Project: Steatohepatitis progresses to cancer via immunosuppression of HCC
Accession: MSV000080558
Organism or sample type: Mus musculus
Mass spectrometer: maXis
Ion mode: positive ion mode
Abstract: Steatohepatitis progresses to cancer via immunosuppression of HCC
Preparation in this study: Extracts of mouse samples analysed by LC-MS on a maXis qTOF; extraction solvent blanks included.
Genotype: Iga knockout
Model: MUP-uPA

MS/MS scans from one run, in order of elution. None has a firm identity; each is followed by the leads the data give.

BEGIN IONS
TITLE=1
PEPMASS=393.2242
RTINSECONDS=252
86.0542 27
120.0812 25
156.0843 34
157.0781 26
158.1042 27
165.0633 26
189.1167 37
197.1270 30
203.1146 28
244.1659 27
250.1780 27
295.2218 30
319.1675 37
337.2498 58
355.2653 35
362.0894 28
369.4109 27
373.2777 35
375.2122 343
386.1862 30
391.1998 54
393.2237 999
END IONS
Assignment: Ion formula probably C20H34NaO6+. Estimated probability 0.84.
Structure candidates for C20H34O6 [M+Na]+, most likely first: 6-keto-PGF1a, CCCCCC(O)C=CC1C(O)CC(O)C1CC(=O)CCCCC(=O)O (11%); grayanotoxin III, CC1(O)CC23CC(O)C4(O)C(CC(O)C4(C)C)C(C)(O)C2CCC1C3O (3%); other (86%)
Peak formulas, by exact mass: m/z 295.2218 C16H32NaO3+; m/z 375.2122 C20H32NaO5+; m/z 393.2237 C20H34NaO6+ precursor

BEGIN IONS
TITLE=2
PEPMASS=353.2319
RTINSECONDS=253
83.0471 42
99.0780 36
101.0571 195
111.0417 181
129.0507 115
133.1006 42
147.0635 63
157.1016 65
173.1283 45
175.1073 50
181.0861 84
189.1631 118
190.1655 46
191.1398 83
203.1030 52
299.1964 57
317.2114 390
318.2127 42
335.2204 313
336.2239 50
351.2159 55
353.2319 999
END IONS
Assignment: The ion is C20H33O5+. A better scan would help confirm this.

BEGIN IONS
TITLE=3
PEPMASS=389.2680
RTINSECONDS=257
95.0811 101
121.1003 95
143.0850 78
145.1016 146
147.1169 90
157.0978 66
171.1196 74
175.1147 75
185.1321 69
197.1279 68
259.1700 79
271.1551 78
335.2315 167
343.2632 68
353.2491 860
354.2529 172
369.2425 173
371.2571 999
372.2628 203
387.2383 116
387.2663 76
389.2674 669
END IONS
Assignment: The ion is C24H37O4+. A better scan would help confirm this.

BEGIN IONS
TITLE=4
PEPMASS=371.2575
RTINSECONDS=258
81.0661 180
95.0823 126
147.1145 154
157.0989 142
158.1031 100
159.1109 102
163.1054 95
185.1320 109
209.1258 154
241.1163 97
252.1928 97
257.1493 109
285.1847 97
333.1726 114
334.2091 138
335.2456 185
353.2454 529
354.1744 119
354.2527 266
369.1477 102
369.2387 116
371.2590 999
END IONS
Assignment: Mass differences fit H2O to 353.2454. Formula: undetermined. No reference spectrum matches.

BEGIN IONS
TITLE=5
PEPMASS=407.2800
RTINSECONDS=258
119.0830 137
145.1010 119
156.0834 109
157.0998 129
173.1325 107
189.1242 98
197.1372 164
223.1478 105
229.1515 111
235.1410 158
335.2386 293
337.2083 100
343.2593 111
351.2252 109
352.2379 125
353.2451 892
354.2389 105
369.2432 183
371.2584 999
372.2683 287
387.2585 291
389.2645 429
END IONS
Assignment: Likely formula C24H38O5 ([M+H]+, ion C24H39O5+).

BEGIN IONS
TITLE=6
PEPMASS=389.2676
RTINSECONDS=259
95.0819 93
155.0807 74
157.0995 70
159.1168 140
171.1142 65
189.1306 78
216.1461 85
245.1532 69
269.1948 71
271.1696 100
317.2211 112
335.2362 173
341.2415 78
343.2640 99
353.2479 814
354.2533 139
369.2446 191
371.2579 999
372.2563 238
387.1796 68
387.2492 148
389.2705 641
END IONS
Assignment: By mass alone: 157.0995 C12H13+, 155.0807 C7H11N2O2+. Formula: undetermined. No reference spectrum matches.

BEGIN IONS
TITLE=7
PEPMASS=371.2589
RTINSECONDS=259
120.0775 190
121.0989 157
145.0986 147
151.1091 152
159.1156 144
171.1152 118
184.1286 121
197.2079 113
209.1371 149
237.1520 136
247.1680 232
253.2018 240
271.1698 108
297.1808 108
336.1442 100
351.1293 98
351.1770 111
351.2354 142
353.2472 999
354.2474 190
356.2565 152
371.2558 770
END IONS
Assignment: Ion formula probably C24H35O3+. Possibly formed in the source.

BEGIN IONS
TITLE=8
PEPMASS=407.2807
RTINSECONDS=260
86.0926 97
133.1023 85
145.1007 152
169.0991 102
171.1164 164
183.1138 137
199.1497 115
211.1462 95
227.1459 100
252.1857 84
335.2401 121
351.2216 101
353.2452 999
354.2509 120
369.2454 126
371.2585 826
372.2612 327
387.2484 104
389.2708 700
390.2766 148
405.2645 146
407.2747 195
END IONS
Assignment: The ion is C24H39O5+. A better scan would help confirm this.

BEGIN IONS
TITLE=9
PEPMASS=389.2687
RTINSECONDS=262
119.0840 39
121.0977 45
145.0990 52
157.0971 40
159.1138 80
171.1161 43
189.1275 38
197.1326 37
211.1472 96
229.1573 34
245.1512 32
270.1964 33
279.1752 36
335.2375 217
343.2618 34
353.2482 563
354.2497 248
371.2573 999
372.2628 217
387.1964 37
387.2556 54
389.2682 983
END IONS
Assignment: The ion is C24H37O4+. A better scan would help confirm this.

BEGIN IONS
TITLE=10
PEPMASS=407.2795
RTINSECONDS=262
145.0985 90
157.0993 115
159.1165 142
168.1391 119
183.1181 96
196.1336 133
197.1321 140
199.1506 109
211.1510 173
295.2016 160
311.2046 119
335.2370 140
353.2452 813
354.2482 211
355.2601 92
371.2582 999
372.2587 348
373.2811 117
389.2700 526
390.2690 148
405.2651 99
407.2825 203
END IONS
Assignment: The ion is C24H39O5+. A better scan would help confirm this.

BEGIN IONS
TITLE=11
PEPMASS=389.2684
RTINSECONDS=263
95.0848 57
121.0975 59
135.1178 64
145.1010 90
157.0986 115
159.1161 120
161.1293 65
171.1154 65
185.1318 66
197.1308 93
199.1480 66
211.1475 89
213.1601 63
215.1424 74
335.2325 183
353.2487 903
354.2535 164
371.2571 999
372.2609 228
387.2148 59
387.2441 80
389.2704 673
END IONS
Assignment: Mass differences fit H2O to 371.2571. By mass alone: 171.1154 C13H15+, 159.1161 C12H15+, 145.1010 C11H13+, 95.0848 C7H11+. Formula: undetermined. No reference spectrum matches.

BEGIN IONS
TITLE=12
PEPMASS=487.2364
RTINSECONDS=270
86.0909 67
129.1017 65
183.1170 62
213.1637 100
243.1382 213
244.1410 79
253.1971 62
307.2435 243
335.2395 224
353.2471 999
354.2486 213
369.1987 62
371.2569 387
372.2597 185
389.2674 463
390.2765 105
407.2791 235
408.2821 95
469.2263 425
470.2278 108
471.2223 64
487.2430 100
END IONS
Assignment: Ion formula probably C24H39O8S+. A better scan would help confirm this. Estimated probability 0.75.
Peak formulas, by exact mass: m/z 253.1971 C16H29S+; m/z 307.2435 C20H35S+; m/z 353.2471 C21H37O2S+; m/z 389.2674 C24H37O4+

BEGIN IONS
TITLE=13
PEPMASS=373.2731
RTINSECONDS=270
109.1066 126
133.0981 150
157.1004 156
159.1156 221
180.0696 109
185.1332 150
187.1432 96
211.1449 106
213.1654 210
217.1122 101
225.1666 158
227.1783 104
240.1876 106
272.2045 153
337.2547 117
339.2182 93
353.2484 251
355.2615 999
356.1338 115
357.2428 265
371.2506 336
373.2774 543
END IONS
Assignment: Mass differences fit H2O to 355.2615. By mass alone: 159.1156 C12H15+, 157.1004 C12H13+. Formula: undetermined. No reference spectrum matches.

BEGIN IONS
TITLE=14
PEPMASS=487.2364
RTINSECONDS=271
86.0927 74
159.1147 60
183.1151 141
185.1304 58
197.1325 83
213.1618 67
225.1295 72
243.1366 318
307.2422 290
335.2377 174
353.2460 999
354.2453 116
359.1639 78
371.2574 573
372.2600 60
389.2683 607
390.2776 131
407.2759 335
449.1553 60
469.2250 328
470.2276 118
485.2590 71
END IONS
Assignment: Likely formula C24H38O8S ([M+H]+, ion C24H39O8S+). Estimated probability 0.79.
Peak formulas, by exact mass: m/z 183.1151 C14H15+; m/z 185.1304 C14H17+; m/z 213.1618 C16H21+; m/z 225.1295 C13H21OS+; m/z 243.1366 C16H19O2+; m/z 307.2422 C20H35S+; m/z 335.2377 C21H35OS+; m/z 359.1639 C21H27O3S+; m/z 371.2574 C21H39O3S+; m/z 407.2759 C24H39O5+; m/z 469.2250 C24H37O7S+

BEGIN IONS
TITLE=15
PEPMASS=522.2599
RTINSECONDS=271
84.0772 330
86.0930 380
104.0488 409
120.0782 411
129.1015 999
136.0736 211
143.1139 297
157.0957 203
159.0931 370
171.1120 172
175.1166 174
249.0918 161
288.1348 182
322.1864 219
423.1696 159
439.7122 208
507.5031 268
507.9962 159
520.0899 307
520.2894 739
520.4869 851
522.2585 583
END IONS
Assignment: By mass alone: 129.1015 C6H13N2O+, 104.0488 C7H6N+. Formula: undetermined. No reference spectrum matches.

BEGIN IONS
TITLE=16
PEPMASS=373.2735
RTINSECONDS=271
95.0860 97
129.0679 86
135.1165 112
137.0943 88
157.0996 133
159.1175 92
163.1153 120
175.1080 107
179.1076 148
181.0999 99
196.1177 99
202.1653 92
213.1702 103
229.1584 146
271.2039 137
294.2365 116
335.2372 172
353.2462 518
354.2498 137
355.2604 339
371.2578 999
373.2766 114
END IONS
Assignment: Ion formula probably C24H37O3+.

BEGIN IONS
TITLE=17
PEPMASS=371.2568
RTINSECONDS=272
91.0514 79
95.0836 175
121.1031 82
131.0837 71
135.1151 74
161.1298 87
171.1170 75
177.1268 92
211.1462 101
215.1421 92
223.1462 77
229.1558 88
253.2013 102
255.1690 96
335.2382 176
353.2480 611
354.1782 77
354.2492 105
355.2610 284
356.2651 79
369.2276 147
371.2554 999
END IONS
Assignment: The ion is C24H35O3+.

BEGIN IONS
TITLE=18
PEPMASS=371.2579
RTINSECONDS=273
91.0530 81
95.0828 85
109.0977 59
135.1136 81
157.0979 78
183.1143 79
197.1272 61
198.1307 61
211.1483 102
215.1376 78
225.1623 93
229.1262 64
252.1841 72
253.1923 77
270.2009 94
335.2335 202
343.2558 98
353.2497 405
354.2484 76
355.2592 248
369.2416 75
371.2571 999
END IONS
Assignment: The ion is C24H35O3+.

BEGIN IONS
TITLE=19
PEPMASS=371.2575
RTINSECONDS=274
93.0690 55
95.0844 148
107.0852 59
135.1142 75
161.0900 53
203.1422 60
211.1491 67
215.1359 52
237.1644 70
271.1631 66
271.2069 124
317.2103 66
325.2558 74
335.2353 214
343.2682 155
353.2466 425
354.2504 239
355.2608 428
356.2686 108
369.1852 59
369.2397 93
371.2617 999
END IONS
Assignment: Mass differences fit 2 H2O to 335.2353. By mass alone: 107.0852 C8H11+, 95.0844 C7H11+, 93.0690 C7H9+. Formula: undetermined. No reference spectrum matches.

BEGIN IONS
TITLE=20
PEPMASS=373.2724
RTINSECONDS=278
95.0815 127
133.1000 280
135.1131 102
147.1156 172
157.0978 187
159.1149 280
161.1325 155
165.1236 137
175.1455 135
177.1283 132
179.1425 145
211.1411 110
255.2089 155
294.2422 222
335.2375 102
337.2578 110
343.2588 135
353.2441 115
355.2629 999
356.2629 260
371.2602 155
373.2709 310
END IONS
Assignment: The ion is C24H37O3+.

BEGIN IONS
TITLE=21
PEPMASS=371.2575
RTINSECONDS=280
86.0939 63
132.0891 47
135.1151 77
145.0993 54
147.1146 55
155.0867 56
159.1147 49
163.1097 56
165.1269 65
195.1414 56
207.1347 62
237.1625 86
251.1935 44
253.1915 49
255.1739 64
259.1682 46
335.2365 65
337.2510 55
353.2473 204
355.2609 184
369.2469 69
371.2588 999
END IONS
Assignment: By mass alone: 165.1269 C11H17O+, 135.1151 C10H15+. Formula: undetermined. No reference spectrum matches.

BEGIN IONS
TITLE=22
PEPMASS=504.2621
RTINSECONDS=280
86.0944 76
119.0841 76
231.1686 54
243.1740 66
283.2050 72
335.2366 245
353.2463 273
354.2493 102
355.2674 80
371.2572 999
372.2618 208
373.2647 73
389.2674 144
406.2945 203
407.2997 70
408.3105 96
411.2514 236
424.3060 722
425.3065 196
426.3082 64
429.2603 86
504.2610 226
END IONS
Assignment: Ion formula probably C24H42NO8S+. A better scan would help confirm this.
